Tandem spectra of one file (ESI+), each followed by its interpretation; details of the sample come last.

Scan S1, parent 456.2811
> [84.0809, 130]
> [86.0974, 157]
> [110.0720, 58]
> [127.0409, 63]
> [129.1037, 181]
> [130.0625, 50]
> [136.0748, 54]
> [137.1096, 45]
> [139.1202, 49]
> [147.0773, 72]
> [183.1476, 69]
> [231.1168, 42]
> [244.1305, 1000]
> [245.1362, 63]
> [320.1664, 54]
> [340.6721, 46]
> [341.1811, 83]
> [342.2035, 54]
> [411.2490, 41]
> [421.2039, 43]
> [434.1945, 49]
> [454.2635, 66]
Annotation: C21H38N5O6+; most likely C21H37N5O6 as [M+H]+. No structure assigned. A better scan would help confirm this. tR 2.1 min.
Fragment ions: 84.0809: C5H10N+ | 86.0974: C5H12N+ | 110.0720: C5H8N3+ | 147.0773: C5H11N2O3+ | 231.1168: C18H15+ | 244.1305: C10H18N3O4+ | 341.1811: C15H25N4O5+ loss of C6H13NO | 342.2035: C16H28N3O5+ loss of C5H10N2O

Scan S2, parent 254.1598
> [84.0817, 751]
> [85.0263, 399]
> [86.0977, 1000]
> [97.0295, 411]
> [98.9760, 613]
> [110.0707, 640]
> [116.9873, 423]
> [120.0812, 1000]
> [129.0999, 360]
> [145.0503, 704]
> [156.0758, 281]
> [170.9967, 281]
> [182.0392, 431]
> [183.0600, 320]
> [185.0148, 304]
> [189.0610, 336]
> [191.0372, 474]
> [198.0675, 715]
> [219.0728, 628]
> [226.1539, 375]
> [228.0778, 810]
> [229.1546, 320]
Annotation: Ion formula probably C10H24NO6+. Another ion of the same compound would help confirm this. Much of the strong signal is not assigned to this ion. tR 2.1 min.

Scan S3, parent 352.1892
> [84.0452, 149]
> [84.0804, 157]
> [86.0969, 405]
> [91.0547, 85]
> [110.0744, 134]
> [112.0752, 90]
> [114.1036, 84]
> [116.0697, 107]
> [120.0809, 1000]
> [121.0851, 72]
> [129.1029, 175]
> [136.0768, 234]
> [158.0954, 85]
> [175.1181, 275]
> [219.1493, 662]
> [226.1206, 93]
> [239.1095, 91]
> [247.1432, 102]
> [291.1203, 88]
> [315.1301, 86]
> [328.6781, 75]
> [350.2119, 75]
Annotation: C17H26N3O5+; most likely C17H25N3O5 as [M+H]+. No structure assigned. A better scan would help confirm this. tR 2.1 min.
Fragment ions: 84.0452: C4H6NO+ | 84.0804: C5H10N+ | 86.0969: C5H12N+ | 91.0547: C7H7+ | 112.0752: C6H10NO+ | 114.1036: C5H12N3+ | 120.0809: C8H10N+ | 129.1029: C6H13N2O+ | 136.0768: C8H10NO+ | 219.1493: C13H19N2O+ loss of C4H7NO4 | 247.1432: C14H19N2O2+ loss of C3H7NO3
Possible structures for C17H25N3O5 [M+H]+ (probability): Phe-Val-Ser, CC(C)C(NC(=O)C(N)Cc1ccccc1)C(=O)NC(CO)C(=O)O, p=0.16 | Phe-Ser-Val, CC(C)C(NC(=O)C(CO)NC(=O)C(N)Cc1ccccc1)C(=O)O, p=0.09 | Val-Phe-Ser, CC(C)C(N)C(=O)NC(Cc1ccccc1)C(=O)NC(CO)C(=O)O, p=0.04 | none of these, p=0.71

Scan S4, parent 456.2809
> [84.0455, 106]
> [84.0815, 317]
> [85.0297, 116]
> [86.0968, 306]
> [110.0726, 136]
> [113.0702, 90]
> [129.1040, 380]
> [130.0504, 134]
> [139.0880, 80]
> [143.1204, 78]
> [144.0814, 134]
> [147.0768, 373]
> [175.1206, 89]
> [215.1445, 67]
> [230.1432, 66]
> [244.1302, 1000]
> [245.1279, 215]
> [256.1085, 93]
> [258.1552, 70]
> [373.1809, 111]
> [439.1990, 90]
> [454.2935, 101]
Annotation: C21H38N5O6+; most likely C21H37N5O6 as [M+H]+. No structure assigned. A better scan would help confirm this. tR 2.1 min.
Fragment ions: 84.0455: C4H6NO+ | 84.0815: C5H10N+ | 86.0968: C5H12N+ | 130.0504: C5H8NO3+ | 144.0814: C10H10N+ | 147.0768: C5H11N2O3+ | 215.1445: C15H19O+ | 244.1302: C10H18N3O4+ | 245.1279: C14H17N2O2+ | 258.1552: C10H20N5O3+ loss of C11H18O3

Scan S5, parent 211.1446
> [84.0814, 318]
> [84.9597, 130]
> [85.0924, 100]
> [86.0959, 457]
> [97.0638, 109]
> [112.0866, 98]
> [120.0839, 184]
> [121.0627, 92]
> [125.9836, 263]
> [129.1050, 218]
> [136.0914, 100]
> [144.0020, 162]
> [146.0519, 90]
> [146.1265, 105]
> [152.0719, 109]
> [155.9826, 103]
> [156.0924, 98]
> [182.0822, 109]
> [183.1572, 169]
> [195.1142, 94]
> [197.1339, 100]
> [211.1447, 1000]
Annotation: Ion formula probably C11H19N2O2+. tR 2.1 min.

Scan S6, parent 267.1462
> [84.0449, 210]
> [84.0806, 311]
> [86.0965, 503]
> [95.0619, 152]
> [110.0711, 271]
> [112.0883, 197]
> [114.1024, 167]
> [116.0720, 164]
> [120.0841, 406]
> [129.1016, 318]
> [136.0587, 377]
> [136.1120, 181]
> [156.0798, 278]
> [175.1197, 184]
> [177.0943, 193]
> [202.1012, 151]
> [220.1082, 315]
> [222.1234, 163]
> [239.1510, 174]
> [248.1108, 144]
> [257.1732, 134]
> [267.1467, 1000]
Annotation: Ion formula probably C12H19N4O3+. A better scan would help confirm this. tR 2.1 min.
Fragment ions: 84.0449: C4H6NO+ loss of C8H13N3O2 | 84.0806: C5H10N+ loss of C7H9N3O3 | 86.0965: C5H12N+ loss of C7H7N3O3 | 110.0711: C5H8N3+ loss of C7H11NO3 | 114.1024: C5H12N3+ loss of C7H7NO3 | 129.1016: C6H13N2O+ loss of C6H6N2O2 | 136.1120: C9H14N+ loss of C3H5N3O3 | 175.1197: C6H15N4O2+ loss of C6H4O | 220.1082: C11H14N3O2+ loss of CH5NO | 222.1234: C11H16N3O2+ loss of CH3NO | 239.1510: C11H19N4O2+ loss of CO | 267.1467: precursor

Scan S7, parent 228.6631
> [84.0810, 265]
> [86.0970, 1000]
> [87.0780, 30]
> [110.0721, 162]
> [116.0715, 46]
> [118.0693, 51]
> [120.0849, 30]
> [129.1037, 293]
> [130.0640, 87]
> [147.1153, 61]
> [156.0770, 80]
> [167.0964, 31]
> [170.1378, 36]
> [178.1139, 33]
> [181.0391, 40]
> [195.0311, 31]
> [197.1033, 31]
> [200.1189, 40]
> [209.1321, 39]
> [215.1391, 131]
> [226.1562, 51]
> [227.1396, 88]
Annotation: Unknown. tR 2.1 min.

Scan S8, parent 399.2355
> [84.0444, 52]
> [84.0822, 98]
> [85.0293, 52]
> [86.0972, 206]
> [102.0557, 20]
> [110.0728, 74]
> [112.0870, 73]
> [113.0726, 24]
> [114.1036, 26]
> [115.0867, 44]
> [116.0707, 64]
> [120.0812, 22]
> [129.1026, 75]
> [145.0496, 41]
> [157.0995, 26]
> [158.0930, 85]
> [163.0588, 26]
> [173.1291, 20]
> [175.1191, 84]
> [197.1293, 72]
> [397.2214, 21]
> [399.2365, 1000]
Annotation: Ion formula probably C17H31N6O5+. tR 2.1 min.
Fragment ions: 84.0444: C4H6NO+ | 85.0293: C4H5O2+ | 86.0972: C5H12N+ | 102.0557: C4H8NO2+ | 112.0870: C5H10N3+ | 114.1036: C5H12N3+ | 115.0867: C5H11N2O+ | 116.0707: C5H10NO2+ | 120.0812: C8H10N+ | 129.1026: C6H13N2O+ | 145.0496: C6H9O4+ | 158.0930: C6H12N3O2+ | 173.1291: C8H17N2O2+ | 175.1191: C6H15N4O2+ | 197.1293: C10H17N2O2+ | 399.2365: precursor

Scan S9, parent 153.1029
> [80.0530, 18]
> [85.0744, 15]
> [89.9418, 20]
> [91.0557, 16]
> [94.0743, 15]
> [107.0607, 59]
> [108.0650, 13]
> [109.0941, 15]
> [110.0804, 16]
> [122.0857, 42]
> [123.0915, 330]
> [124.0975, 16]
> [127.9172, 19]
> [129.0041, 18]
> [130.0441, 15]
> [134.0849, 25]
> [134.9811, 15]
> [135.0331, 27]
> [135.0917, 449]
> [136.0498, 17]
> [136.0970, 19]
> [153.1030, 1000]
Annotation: Composition C8H13N2O+; not identified further. A better scan would help confirm this. tR 2.1 min.
Fragment ions: 107.0607: C6H7N2+ loss of C2H6O | 123.0915: C7H11N2+ loss of CH2O | 135.0917: C8H11N2+ loss of H2O | 153.1030: precursor

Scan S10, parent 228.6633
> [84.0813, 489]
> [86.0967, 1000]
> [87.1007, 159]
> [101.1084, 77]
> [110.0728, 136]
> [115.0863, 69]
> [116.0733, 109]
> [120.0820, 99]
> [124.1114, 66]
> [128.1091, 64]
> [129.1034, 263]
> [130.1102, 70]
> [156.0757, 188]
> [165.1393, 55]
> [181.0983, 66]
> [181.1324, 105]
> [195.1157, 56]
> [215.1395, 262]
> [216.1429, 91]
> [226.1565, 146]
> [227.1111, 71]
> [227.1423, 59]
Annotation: Unknown. tR 2.1 min.

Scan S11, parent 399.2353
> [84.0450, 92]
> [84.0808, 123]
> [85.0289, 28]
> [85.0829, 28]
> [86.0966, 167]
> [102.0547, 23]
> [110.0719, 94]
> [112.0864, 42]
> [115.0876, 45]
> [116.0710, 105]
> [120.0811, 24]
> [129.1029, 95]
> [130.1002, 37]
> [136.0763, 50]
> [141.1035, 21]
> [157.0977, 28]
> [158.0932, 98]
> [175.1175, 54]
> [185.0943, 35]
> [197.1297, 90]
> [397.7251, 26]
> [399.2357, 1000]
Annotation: Ion formula probably C17H31N6O5+. tR 2.1 min.
Fragment ions: 84.0450: C4H6NO+ | 84.0808: C5H10N+ | 85.0289: C4H5O2+ | 86.0966: C5H12N+ | 102.0547: C4H8NO2+ | 110.0719: C5H8N3+ | 112.0864: C5H10N3+ | 115.0876: C5H11N2O+ | 116.0710: C5H10NO2+ | 120.0811: C8H10N+ | 129.1029: C6H13N2O+ | 136.0763: C8H10NO+ | 141.1035: C7H13N2O+ | 157.0977: C7H13N2O2+ | 158.0932: C6H12N3O2+ | 185.0943: C11H11N3+• | 197.1297: C10H17N2O2+ | 399.2357: precursor

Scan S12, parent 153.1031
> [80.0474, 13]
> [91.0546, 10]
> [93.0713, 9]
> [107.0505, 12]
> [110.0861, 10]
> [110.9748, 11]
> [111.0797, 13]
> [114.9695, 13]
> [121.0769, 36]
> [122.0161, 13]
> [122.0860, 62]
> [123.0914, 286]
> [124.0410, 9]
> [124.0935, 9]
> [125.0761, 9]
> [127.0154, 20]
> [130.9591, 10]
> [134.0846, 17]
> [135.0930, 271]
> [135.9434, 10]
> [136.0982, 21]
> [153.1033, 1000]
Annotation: Composition C8H13N2O+; not identified further. A better scan would help confirm this. tR 2.2 min.

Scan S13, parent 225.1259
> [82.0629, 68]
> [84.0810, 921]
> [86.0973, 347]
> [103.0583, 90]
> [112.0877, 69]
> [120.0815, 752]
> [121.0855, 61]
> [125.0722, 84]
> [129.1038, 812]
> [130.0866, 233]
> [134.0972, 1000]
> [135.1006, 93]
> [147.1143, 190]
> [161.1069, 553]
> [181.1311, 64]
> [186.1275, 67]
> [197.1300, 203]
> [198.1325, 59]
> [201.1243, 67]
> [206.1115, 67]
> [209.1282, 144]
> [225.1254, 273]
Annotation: C11H17N2O3+; most likely C11H16N2O3 as [M+H]+. No structure assigned. tR 2.2 min.
Fragment ions: 84.0810: C5H10N+ loss of C6H7NO3 | 86.0973: C5H12N+ loss of C6H5NO3 | 120.0815: C8H10N+ loss of C3H7NO3 | 125.0722: C6H9N2O+ loss of C5H8O2 | 130.0866: C6H12NO2+ loss of C5H5NO | 134.0972: C9H12N+ loss of C2H5NO3 | 161.1069: C10H13N2+ loss of CH2O2 + H2O | 197.1300: C10H17N2O2+ loss of CO | 225.1254: precursor

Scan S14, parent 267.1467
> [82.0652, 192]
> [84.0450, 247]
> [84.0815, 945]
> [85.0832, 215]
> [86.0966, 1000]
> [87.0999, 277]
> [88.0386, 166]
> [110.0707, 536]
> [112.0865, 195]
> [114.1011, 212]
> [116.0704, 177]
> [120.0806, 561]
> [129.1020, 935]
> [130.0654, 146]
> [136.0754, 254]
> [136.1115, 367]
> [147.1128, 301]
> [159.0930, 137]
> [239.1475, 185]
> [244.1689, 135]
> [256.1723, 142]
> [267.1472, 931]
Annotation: Ion formula probably C12H19N4O3+. A better scan would help confirm this. tR 2.2 min.
Fragment ions: 82.0652: C5H8N+ loss of C7H11N3O3 | 84.0450: C4H6NO+ loss of C8H13N3O2 | 84.0815: C5H10N+ loss of C7H9N3O3 | 86.0966: C5H12N+ loss of C7H7N3O3 | 88.0386: C3H6NO2+ loss of C9H13N3O | 110.0707: C5H8N3+ loss of C7H11NO3 | 112.0865: C5H10N3+ loss of C7H9NO3 | 116.0704: C5H10NO2+ loss of C7H9N3O | 120.0806: C8H10N+ loss of C4H9N3O3 | 129.1020: C6H13N2O+ loss of C6H6N2O2 | 130.0654: C9H8N+ loss of C3H11N3O3 | 136.0754: C8H10NO+ loss of C4H9N3O2 | 136.1115: C9H14N+ loss of C3H5N3O3 | 147.1128: C6H15N2O2+ loss of C6H4N2O | 267.1472: precursor

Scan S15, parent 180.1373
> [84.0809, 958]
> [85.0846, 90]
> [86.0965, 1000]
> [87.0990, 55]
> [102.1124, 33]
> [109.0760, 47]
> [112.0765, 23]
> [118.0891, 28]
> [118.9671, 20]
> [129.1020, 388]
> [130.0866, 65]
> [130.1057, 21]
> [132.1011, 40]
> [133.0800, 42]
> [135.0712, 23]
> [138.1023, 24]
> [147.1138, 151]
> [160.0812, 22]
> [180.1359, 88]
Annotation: Small ions: 86.0965 C5H12N+, 84.0809 C5H10N+. tR 2.2 min.

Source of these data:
Organism: Eggerthella lenta
Acquired on: maXis
Preparation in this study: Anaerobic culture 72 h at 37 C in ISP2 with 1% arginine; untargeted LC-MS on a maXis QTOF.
Medium: ISP2 with 1% arginine
Strain: DSM15644
Method: maXis
Setting: anaerobic, 37 C
Time: 72 h
Study: UCSF E lenta cultures of 30 isolates
Tags: culture
